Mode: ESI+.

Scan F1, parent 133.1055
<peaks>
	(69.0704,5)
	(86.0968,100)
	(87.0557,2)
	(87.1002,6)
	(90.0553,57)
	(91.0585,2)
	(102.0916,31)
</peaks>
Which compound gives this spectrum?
[M+H]+ of C6H13NO2; a weak lead is Leucine, CC(C)CC(N)C(=O)O or something close to it. Class: Carboxylic acids and derivatives. The selected precursor is its M+1 isotope peak. Retention 24 s.

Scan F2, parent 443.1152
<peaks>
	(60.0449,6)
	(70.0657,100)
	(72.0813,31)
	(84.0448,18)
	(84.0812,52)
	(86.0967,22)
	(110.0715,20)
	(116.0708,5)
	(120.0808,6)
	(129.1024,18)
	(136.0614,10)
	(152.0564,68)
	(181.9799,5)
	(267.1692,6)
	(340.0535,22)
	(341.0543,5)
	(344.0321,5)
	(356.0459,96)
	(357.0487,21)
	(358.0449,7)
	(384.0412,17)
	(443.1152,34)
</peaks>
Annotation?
Mass differences fit C3H9N to 384.0412. By mass alone: 129.1024 C6H13N2O+, 120.0808 C8H10N+, 116.0708 C5H10NO2+, 110.0715 C5H8N3+, 86.0967 C5H12N+, 84.0812 C5H10N+, 84.0448 C4H6NO+, 72.0813 C4H10N+, 70.0657 C4H8N+, 60.0449 C2H6NO+. Often a marker: 110.0715 (histidine immonium), 86.0967 (leucine or isoleucine immonium), 84.0812 (lysine or pipecolate immonium); isomers are possible. No formula scored well. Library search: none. Retention 44 s.

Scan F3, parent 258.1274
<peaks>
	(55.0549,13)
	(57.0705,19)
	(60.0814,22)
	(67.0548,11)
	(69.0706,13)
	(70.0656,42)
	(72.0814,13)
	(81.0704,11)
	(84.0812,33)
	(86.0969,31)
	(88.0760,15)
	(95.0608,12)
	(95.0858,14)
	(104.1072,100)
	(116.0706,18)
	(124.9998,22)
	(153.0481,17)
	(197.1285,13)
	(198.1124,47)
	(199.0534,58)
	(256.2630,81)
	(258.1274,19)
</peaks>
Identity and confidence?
Mass differences fit C3H9N to 199.0534. By mass alone: 116.0706 C5H10NO2+, 104.1072 C5H14NO+, 95.0858 C7H11+, 95.0608 C5H7N2+, 88.0760 C4H10NO+, 86.0969 C5H12N+, 84.0812 C5H10N+, 81.0704 C6H9+, 72.0814 C4H10N+, 70.0656 C4H8N+, 69.0706 C5H9+, 67.0548 C5H7+, 60.0814 C3H10N+, 57.0705 C4H9+, 55.0549 C4H7+. Often a marker: 104.1072 (choline), 84.0812 (lysine or pipecolate immonium), 70.0656 (proline immonium); isomers are possible. No formula scored well. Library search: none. Retention 67 s.

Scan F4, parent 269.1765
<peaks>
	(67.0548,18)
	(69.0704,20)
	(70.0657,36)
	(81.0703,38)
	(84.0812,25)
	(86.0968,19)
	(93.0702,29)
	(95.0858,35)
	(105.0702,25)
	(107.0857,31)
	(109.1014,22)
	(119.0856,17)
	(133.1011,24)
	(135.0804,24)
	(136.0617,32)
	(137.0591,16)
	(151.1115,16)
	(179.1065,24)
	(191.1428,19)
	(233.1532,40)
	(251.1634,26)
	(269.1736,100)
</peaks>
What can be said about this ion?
By mass alone: 133.1011 C10H13+, 119.0856 C9H11+, 109.1014 C8H13+, 107.0857 C8H11+, 105.0702 C8H9+, 95.0858 C7H11+, 93.0702 C7H9+, 86.0968 C5H12N+, 84.0812 C5H10N+, 81.0703 C6H9+, 70.0657 C4H8N+, 69.0704 C5H9+, 67.0548 C5H7+. Often a marker: 86.0968 (leucine or isoleucine immonium), 84.0812 (lysine or pipecolate immonium), 70.0657 (proline immonium); isomers are possible. No formula scored well. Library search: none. Retention 135 s.

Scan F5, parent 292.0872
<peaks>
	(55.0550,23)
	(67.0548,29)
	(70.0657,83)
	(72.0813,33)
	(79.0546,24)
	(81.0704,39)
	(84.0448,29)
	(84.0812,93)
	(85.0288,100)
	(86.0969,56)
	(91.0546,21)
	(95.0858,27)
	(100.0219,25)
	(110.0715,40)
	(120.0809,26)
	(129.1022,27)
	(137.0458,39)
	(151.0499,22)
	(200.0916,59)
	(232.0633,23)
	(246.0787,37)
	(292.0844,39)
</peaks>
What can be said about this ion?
By mass alone: 110.0715 C5H8N3+, 95.0858 C7H11+, 91.0546 C7H7+, 86.0969 C5H12N+, 85.0288 C4H5O2+, 84.0812 C5H10N+, 84.0448 C4H6NO+, 81.0704 C6H9+, 79.0546 C6H7+, 72.0813 C4H10N+, 70.0657 C4H8N+, 67.0548 C5H7+, 55.0550 C4H7+. Often a marker: 110.0715 (histidine immonium), 91.0546 (benzyl or tropylium), 86.0969 (leucine or isoleucine immonium); isomers are possible. No formula scored well. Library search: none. Retention 139 s.

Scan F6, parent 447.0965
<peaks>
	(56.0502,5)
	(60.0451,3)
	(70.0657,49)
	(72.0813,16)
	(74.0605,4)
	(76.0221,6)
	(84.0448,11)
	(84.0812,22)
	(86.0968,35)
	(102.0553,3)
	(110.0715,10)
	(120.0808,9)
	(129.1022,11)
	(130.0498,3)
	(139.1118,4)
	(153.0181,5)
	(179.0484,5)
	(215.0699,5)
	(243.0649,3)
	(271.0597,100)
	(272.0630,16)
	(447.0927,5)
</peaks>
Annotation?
By mass alone: 120.0808 C8H10N+, 110.0715 C5H8N3+, 86.0968 C5H12N+, 84.0812 C5H10N+, 84.0448 C4H6NO+, 72.0813 C4H10N+, 70.0657 C4H8N+. Often a marker: 86.0968 (leucine or isoleucine immonium), 84.0812 (lysine or pipecolate immonium), 70.0657 (proline immonium); isomers are possible. Ranked ion formulas (unconfirmed): C19H19N4O7S+, score 0.17. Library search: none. Retention 140 s.

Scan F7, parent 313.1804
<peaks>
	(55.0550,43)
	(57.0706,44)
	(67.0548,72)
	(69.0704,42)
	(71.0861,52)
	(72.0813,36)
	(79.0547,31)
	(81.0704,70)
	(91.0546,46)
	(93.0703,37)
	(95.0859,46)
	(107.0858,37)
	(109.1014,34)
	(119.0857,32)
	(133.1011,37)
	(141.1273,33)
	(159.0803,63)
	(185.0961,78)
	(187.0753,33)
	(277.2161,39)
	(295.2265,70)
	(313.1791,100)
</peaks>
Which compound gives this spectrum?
By mass alone: 133.1011 C10H13+, 119.0857 C9H11+, 109.1014 C8H13+, 107.0858 C8H11+, 95.0859 C7H11+, 93.0703 C7H9+, 91.0546 C7H7+, 81.0704 C6H9+, 79.0547 C6H7+, 72.0813 C4H10N+, 71.0861 C5H11+, 69.0704 C5H9+, 67.0548 C5H7+, 57.0706 C4H9+, 55.0550 C4H7+. Often a marker: 91.0546 (benzyl or tropylium); isomers are possible. No formula scored well. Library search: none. Retention 161 s.

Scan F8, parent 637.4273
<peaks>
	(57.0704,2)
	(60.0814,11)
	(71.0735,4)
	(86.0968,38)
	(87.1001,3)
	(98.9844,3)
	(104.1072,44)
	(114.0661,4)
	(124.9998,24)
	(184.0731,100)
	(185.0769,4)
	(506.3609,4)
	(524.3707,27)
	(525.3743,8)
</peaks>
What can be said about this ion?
By mass alone: 104.1072 C5H14NO+, 86.0968 C5H12N+, 60.0814 C3H10N+. Often a marker: 104.1072 (choline); isomers are possible. No formula scored well. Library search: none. Retention 183 s.

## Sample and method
Sample origin: Mus musculus
Instrument: Q Exactive Plus
Study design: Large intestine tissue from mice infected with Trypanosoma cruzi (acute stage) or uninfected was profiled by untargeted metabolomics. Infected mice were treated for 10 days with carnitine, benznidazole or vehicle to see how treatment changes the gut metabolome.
Intestine segment position: C
Health: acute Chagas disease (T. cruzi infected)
Treatment: benznidazole
Material: large intestine tissue
Time: 10 days of treatment
Project: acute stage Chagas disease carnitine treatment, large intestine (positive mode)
